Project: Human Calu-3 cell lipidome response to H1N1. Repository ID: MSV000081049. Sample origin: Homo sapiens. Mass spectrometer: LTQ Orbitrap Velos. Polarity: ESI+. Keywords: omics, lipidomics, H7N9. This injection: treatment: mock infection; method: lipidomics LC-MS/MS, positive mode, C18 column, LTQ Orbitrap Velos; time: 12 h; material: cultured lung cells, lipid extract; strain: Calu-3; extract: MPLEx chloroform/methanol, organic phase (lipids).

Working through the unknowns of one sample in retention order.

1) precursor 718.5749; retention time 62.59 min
strong (>30%): 184.037 [C4H11NO5P+]
medium (5-30%): 699.814
weak (<5%): 701.770 700.591 577.610 480.165 478.453
Annotation: Ion formula probably C40H81NO7P+. Estimated probability 0.64.

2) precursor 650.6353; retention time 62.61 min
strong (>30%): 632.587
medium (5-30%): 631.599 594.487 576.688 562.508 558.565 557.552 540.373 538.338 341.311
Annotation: Ion formula probably C42H82NO3+. The selected precursor is its M+2 isotope peak.

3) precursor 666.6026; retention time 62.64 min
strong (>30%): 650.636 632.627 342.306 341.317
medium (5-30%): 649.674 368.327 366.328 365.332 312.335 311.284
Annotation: Composition C41H80NO5+; not identified further. This scan alone may not settle the call. Much of the strong signal is not assigned to this ion.
